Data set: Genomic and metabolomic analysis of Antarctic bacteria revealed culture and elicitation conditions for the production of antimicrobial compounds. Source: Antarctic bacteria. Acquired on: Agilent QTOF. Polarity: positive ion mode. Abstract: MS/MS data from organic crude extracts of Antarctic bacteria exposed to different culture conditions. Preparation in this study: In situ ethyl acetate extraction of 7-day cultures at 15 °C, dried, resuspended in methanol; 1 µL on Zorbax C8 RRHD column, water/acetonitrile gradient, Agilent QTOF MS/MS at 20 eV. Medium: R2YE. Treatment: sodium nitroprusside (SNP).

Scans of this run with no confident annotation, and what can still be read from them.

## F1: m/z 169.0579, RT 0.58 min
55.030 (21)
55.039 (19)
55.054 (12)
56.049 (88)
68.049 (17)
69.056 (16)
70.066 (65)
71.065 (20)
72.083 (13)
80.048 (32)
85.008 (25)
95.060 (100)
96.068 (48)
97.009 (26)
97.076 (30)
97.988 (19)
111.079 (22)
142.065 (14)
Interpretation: By mass alone: 70.066 C4H8N+, 56.049 C3H6N+, 55.030 C2H3N2+. Possible markers: 70.066 (proline immonium). Formula: undetermined. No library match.

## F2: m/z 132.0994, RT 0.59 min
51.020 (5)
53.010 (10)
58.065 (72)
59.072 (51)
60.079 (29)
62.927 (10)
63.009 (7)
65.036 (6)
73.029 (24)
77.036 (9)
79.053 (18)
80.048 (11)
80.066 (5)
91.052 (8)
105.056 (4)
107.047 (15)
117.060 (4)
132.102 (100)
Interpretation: By mass alone: 60.079 C3H10N+, 58.065 C3H8N+. Formula: undetermined. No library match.

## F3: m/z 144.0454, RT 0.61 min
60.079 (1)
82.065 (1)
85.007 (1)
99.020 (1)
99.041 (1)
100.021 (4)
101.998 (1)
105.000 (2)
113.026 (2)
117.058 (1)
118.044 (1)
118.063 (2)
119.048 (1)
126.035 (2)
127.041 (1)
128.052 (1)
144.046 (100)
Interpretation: Precursor loses H2O to 126.035, C3H6 to 101.998. Formula: undetermined. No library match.

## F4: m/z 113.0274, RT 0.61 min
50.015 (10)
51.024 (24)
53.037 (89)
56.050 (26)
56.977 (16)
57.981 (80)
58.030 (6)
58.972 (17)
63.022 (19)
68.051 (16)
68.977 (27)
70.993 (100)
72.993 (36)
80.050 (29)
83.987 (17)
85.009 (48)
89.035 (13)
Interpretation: Formula: undetermined. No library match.

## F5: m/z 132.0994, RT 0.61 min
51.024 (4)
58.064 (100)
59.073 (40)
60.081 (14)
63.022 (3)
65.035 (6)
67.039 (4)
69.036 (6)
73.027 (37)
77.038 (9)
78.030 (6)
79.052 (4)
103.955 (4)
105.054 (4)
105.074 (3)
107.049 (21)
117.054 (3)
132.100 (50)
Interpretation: Precursor loses C3H9N to 73.027. By mass alone: 73.027 C3H5O2+, 60.081 C3H10N+, 58.064 C3H8N+. Formula: undetermined. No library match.

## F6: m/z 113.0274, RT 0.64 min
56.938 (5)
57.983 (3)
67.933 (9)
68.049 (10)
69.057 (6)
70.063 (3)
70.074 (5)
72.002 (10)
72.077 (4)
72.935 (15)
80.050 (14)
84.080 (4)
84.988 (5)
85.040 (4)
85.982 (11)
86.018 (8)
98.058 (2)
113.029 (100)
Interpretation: Formula: undetermined. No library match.

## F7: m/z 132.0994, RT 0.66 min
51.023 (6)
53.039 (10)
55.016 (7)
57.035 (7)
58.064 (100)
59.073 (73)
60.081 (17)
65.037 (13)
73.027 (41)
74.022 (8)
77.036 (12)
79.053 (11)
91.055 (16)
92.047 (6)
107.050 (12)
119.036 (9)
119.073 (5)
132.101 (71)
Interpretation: Precursor loses C3H9N to 73.027. By mass alone: 74.022 C2H4NO2+, 73.027 C3H5O2+, 60.081 C3H10N+, 58.064 C3H8N+. Formula: undetermined. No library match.

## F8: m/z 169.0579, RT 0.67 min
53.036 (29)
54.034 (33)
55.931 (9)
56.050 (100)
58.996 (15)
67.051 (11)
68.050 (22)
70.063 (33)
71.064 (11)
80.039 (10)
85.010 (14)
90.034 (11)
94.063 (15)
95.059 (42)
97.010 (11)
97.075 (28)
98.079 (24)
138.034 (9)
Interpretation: Precursor loses C2H2O3 to 95.059. By mass alone: 70.063 C4H8N+, 68.050 C4H6N+, 56.050 C3H6N+, 54.034 C3H4N+. Possible markers: 70.063 (proline immonium). Formula: undetermined. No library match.

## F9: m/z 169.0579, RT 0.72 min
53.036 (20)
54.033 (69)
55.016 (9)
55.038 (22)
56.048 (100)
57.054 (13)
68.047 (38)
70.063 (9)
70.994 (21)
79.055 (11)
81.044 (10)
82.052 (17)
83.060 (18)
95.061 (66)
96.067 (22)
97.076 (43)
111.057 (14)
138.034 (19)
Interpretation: By mass alone: 97.076 C5H9N2+, 70.063 C4H8N+, 56.048 C3H6N+, 55.016 C3H3O+, 54.033 C3H4N+. Formula: undetermined. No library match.

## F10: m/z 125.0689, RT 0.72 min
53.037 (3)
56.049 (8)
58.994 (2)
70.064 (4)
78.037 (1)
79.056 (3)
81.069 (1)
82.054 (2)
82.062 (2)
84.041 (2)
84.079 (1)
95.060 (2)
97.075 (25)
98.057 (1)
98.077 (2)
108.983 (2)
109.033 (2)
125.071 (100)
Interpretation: Precursor loses CO to 97.075. By mass alone: 95.060 C5H7N2+, 70.064 C4H8N+, 56.049 C3H6N+. Possible markers: 70.064 (proline immonium). Formula: undetermined. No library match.

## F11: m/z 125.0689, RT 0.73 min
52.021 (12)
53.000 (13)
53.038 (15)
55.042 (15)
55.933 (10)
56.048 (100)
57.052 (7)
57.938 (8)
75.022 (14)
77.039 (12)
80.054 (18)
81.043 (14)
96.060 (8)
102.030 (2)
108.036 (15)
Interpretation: By mass alone: 56.048 C3H6N+. Formula: undetermined. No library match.

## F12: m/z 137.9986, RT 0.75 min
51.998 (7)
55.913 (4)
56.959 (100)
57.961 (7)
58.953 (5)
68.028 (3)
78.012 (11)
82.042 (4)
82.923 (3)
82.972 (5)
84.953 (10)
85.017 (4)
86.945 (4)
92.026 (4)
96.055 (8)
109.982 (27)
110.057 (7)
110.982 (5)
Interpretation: Reads as inorganic or metal-containing ion.

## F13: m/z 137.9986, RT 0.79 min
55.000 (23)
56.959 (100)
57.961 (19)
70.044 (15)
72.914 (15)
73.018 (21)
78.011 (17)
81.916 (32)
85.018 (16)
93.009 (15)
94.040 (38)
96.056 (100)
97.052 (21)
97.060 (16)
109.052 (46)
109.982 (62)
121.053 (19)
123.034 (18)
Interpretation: Reads as inorganic or metal-containing ion. A better scan would help confirm this.

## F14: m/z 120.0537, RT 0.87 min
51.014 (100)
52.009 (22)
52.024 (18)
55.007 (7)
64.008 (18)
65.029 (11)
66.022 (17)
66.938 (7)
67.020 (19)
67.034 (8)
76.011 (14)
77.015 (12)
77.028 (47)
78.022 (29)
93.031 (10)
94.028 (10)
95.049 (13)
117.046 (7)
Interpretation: Precursor loses 3 H2O to 66.022. Formula: undetermined. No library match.

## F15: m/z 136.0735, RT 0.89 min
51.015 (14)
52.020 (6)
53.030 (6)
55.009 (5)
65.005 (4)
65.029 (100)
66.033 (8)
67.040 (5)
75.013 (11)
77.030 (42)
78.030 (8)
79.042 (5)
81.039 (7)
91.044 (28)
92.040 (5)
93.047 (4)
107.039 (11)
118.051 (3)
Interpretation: Best ion formula, uncertain: C6H11NNaO+. This ion alone may not settle the call. Some main peaks are unassigned, so the spectrum may be mixed.

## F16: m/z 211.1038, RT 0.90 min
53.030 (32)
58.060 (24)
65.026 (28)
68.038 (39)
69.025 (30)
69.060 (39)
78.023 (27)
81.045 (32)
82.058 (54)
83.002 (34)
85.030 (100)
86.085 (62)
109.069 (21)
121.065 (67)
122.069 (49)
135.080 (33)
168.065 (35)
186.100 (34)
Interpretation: Formula: undetermined. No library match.

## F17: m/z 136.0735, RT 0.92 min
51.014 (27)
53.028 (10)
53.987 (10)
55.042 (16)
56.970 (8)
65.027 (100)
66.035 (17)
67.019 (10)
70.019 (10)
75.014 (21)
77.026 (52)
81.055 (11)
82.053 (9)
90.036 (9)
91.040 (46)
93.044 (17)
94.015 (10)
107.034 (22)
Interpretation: Best ion formula, uncertain: C6H11NNaO+. This ion alone may not settle the call.

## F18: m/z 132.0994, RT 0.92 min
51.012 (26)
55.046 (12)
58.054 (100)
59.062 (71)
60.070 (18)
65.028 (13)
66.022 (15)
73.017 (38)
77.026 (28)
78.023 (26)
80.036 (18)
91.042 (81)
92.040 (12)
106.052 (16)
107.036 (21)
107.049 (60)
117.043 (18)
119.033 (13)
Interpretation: Formula: undetermined. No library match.

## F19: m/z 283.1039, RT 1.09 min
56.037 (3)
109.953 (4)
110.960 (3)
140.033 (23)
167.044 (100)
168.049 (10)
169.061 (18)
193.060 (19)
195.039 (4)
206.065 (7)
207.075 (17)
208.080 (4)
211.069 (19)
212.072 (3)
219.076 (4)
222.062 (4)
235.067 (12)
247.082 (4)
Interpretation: Best ion formula, uncertain: C16H15N2O3+. A better scan would help confirm this.
Annotated peaks: 140.033 C6H6NO3+ loss of C10H9N; 167.044 C7H7N2O3+ loss of C9H8; 169.061 C7H9N2O3+ loss of C9H6; 193.060 C9H9N2O3+ loss of C7H6; 207.075 C10H11N2O3+ loss of C6H4; 219.076 C11H11N2O3+ loss of C5H4

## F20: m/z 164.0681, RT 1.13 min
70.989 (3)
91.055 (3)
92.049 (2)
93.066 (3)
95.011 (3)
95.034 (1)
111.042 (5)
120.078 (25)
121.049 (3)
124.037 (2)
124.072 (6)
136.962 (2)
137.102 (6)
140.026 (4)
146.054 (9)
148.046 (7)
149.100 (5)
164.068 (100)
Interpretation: Best ion formula, uncertain: C7H11NNaO2+. This ion alone may not settle the call.
Annotated peaks: 91.055 C7H7+ loss of H4NNaO2; 92.049 C6H6N+ loss of CH5NaO2; 95.011 C3H4NaO2+ loss of C4H7N; 111.042 C4H8NaO2+ loss of C3H3N; 120.078 C6H11NNa+ loss of CO2; 164.068 precursor

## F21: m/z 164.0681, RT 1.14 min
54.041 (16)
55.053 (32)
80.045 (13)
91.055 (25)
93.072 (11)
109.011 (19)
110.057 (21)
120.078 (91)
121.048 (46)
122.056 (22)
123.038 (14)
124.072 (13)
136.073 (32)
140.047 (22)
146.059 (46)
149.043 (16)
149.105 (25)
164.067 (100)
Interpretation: Best ion formula, uncertain: C7H11NNaO2+. This ion alone may not settle the call.
Annotated peaks: 55.053 C4H7+ loss of C3H4NNaO2; 91.055 C7H7+ loss of H4NNaO2; 110.057 C4H9NNaO+ loss of C3H2O; 120.078 C6H11NNa+ loss of CO2; 122.056 C5H9NNaO+ loss of C2H2O; 136.073 C6H11NNaO+ loss of CO; 146.059 C7H9NNaO+ loss of H2O; 164.067 precursor

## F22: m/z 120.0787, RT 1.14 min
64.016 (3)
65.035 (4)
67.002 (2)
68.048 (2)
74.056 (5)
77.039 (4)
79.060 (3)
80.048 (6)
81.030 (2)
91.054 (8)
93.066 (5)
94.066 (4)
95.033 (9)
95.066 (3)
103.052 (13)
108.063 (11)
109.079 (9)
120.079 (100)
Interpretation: Precursor loses NH3 to 103.052, C4H8 to 64.016. By mass alone: 91.054 C7H7+. Possible markers: 91.054 (benzyl or tropylium). Formula: undetermined. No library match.

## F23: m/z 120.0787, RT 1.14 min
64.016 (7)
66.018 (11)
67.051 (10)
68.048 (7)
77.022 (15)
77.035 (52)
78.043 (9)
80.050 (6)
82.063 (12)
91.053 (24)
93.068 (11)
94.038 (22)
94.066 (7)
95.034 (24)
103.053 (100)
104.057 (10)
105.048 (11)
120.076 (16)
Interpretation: Precursor loses NH3 to 103.053, HCN to 93.068. Formula: undetermined. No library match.

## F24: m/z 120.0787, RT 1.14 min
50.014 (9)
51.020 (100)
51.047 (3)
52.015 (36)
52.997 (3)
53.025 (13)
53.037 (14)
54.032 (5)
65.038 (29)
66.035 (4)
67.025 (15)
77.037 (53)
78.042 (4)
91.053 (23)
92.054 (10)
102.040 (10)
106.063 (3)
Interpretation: Composition C8H10N+; not identified further. Some main peaks are unassigned, so the spectrum may be mixed.

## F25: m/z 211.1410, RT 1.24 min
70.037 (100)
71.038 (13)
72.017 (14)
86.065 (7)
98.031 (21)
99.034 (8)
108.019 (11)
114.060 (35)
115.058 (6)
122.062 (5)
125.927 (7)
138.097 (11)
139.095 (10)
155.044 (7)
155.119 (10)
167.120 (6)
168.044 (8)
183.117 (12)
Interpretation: Best ion formula, uncertain: C11H19N2O2+. A better scan would help confirm this. Some main peaks are unassigned, so the spectrum may be mixed.
